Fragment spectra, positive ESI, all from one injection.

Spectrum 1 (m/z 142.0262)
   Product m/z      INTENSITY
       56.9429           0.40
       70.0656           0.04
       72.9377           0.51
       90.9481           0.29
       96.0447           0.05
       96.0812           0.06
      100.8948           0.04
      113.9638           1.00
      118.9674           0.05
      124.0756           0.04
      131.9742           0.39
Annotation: Likely inorganic or metal-containing ion. Elutes at 0.6 min.

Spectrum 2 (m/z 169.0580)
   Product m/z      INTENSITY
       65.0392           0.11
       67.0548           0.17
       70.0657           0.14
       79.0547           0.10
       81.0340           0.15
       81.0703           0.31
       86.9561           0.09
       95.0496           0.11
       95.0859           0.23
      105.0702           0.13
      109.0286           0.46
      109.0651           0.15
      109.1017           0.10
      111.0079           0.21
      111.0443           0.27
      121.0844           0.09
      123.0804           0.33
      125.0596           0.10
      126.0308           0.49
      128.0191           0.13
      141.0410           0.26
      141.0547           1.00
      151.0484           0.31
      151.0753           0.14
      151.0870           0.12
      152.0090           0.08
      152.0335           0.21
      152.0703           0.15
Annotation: Neutral losses: H2O to 151.0484. Fragments with one fitting formula: 95.0496 C6H7O+, 70.0657 C4H8N+. No confident formula. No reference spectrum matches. Elutes at 0.7 min.

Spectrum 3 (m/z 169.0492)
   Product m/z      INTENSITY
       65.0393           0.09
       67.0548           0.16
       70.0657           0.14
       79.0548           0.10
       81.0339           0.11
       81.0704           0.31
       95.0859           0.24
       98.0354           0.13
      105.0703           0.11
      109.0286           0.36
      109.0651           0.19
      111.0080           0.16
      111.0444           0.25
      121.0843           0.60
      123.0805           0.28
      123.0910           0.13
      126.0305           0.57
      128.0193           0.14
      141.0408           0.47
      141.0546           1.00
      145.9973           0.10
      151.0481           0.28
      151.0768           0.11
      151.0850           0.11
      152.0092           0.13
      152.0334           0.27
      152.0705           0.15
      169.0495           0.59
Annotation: Neutral losses: CO to 141.0546, C2H4O2 to 109.0286. Fragments with one fitting formula: 111.0444 C6H7O2+, 111.0080 C5H3O3+, 109.0651 C7H9O+, 81.0704 C6H9+, 81.0339 C5H5O+, 79.0548 C6H7+, 67.0548 C5H7+, 65.0393 C5H5+. No confident formula. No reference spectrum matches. Elutes at 0.6 min.

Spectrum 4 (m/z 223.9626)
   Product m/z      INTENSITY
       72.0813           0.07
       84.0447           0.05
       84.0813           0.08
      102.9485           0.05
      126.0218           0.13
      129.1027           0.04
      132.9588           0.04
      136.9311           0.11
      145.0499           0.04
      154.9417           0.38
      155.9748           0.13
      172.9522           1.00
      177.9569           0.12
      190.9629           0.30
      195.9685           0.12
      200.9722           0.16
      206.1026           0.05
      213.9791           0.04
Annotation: Likely inorganic or metal-containing ion. Elutes at 0.6 min.

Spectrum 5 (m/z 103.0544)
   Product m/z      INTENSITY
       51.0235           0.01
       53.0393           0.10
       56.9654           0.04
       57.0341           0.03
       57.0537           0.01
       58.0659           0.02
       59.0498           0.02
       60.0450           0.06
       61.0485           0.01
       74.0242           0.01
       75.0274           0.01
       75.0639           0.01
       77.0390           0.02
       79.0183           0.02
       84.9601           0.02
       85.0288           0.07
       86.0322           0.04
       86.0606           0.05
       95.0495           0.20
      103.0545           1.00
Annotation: Composition C8H7+; not identified further. Elutes at 0.6 min.

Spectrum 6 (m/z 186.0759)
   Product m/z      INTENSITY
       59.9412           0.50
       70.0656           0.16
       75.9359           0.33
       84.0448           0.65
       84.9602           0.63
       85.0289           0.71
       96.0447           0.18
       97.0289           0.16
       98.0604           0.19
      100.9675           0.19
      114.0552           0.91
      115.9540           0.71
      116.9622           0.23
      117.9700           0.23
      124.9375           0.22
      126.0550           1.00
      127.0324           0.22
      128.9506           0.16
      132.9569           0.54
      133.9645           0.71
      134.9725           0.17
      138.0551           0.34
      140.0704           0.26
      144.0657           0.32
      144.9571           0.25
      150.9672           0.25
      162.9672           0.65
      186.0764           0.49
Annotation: Neutral losses: C2H2O to 144.0657, CH2O2 to 140.0704, C2H4O2 to 126.0550. Composition C8H12NO4+; not identified further. A better scan would help confirm this. Some main peaks are unassigned, so the spectrum may be mixed. Elutes at 0.7 min.

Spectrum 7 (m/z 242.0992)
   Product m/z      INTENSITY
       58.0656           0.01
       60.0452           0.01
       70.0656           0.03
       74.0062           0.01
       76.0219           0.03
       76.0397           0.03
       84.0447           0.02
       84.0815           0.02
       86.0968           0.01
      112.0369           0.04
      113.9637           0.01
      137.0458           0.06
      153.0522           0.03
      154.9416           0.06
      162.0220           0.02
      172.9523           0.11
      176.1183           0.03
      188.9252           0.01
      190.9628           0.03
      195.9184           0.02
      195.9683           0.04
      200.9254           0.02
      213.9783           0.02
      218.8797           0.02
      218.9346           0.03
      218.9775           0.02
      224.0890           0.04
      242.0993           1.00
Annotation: Neutral losses: H2O to 224.0890. Composition C9H17NNaO5+; not identified further. A better scan would help confirm this. Elutes at 0.6 min.

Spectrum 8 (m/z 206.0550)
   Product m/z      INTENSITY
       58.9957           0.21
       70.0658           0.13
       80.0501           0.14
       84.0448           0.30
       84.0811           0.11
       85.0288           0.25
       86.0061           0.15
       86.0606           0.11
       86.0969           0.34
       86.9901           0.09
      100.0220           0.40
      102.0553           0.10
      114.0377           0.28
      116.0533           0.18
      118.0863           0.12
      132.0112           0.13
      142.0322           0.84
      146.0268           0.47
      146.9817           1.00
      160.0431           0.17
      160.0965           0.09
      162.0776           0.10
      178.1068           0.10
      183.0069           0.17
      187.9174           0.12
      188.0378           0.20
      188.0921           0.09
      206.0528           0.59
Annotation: Neutral losses: C3H9N to 146.9817. Fragments with one fitting formula: 102.0553 C4H8NO2+, 86.0606 C4H8NO+, 85.0288 C4H5O2+, 84.0448 C4H6NO+, 80.0501 C5H6N+, 70.0658 C4H8N+. Often a marker: 84.0448 (glutamate or glutamine fragment); isomers are possible. No confident formula. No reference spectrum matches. Elutes at 0.7 min.

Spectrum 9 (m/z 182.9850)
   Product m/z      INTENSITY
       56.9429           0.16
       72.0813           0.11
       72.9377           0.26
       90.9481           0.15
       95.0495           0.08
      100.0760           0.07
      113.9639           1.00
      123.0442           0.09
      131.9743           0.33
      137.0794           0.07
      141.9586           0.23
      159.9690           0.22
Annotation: Likely inorganic or metal-containing ion. Elutes at 0.7 min.

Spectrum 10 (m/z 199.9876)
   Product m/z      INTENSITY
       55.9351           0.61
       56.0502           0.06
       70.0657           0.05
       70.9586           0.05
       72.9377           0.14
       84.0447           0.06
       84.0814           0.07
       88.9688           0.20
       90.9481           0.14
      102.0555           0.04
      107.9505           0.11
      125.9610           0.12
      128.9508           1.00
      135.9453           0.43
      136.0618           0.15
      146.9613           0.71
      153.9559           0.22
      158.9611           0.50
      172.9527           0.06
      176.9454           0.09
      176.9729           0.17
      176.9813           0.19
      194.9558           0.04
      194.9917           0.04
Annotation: Likely inorganic or metal-containing ion. Elutes at 0.7 min.

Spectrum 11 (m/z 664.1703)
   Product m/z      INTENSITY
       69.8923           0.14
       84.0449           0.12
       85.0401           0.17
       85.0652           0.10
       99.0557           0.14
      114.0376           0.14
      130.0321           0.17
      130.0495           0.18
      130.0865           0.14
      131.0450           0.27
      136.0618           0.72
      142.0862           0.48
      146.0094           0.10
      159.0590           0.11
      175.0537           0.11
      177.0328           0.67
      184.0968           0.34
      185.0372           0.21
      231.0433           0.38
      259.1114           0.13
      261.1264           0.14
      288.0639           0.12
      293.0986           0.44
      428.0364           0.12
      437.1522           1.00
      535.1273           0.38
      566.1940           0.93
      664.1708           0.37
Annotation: Fragments with one fitting formula: 130.0495 C5H8NO3+, 99.0557 C4H7N2O+, 85.0652 C5H9O+, 85.0401 C3H5N2O+, 84.0449 C4H6NO+. No confident formula. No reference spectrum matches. Elutes at 0.5 min.

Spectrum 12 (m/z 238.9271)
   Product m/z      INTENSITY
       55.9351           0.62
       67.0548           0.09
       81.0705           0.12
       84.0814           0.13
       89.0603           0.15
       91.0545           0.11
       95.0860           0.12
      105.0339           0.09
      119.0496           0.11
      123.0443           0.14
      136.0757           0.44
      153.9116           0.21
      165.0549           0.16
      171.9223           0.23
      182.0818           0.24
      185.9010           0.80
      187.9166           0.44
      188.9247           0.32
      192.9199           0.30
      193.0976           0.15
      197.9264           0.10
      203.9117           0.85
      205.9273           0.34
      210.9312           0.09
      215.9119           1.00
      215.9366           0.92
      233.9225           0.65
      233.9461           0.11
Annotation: Likely inorganic or metal-containing ion. Elutes at 0.6 min.

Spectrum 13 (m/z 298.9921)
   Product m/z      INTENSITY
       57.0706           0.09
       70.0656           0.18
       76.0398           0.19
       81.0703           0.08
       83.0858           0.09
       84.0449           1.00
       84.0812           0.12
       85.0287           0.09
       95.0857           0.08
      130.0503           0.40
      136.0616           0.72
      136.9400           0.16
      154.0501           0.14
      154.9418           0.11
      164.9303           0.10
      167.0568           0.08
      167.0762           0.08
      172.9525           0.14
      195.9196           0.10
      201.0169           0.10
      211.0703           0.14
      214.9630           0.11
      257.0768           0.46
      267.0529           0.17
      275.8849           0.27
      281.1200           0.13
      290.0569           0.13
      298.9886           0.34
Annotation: Neutral losses: C6H10O5 to 136.9400. Fragments with one fitting formula: 95.0857 C7H11+, 85.0287 C4H5O2+, 84.0812 C5H10N+, 84.0449 C4H6NO+, 83.0858 C6H11+, 76.0398 C2H6NO2+, 70.0656 C4H8N+, 57.0706 C4H9+. Often a marker: 84.0449 (glutamate or glutamine fragment), 70.0656 (proline immonium); isomers are possible. No confident formula. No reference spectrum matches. Elutes at 0.6 min.

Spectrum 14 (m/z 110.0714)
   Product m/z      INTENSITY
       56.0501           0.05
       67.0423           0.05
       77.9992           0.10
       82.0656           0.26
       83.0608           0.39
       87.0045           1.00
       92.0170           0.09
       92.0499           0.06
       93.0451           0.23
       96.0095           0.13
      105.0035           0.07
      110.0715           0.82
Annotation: Neutral losses: NH3 to 93.0451, HCN to 83.0608. Composition C5H8N3+; not identified further. A better scan would help confirm this. Elutes at 0.5 min.

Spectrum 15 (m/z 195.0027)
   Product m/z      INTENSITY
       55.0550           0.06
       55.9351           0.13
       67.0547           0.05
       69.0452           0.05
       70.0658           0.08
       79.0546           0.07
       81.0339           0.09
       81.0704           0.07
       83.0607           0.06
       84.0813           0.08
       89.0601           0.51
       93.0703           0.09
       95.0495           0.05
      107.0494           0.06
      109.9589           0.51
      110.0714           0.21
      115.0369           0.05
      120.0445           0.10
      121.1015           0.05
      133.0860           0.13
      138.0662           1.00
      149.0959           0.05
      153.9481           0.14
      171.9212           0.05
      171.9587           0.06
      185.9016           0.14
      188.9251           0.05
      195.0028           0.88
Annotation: Composition C3H9NaO6P+; not identified further. Another ion of the same compound would help confirm this. Elutes at 0.6 min.

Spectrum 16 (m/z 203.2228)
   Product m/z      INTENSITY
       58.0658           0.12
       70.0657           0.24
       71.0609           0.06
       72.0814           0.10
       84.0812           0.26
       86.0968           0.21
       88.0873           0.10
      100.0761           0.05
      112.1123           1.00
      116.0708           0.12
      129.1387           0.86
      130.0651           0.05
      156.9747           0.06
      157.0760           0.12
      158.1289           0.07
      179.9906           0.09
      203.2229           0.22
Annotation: [M+H]+ of C10H26N4; best candidate, uncertain: Spermine, NCCCNCCCCNCCCN. Elutes at 0.5 min.
Ranked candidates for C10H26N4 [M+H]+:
  Spermine, NCCCNCCCCNCCCN (54%)
  not listed (46%)

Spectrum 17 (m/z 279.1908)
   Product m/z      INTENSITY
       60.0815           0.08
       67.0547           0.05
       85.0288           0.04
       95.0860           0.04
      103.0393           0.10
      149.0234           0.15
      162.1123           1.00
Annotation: Best ion formula, uncertain: C12H27N2O5+. Another ion of the same compound would help confirm this. Elutes at 0.7 min.

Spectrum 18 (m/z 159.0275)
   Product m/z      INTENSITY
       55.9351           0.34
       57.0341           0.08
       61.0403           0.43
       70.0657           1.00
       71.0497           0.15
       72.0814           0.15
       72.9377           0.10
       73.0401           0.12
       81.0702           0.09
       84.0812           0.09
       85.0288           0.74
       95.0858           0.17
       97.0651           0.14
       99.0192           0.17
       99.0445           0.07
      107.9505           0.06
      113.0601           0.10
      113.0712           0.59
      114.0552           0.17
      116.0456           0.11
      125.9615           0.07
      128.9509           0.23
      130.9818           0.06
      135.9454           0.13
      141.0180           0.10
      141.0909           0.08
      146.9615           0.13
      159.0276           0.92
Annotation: Likely inorganic or metal-containing ion. A better scan would help confirm this. Elutes at 0.5 min.

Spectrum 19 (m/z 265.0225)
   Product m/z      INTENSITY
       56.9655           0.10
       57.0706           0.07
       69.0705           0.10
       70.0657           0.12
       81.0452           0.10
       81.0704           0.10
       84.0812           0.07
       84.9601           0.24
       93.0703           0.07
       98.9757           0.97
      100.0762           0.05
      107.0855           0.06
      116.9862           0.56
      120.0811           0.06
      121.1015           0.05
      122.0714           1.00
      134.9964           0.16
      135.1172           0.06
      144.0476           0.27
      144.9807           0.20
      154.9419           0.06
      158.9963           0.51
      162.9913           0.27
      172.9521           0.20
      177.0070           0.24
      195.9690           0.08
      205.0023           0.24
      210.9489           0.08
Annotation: Likely calcium adduct ion: CaC7H13O8+. A better scan would help confirm this. Elutes at 0.7 min.

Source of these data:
Sample origin: Golden Syrian hamster
Acquired on: Q Exactive Plus
This injection: method: C8 column, positive mode, Q Exactive Plus; health: infected with Leishmania donovani; material: liver; treatment: no antibiotics
Study: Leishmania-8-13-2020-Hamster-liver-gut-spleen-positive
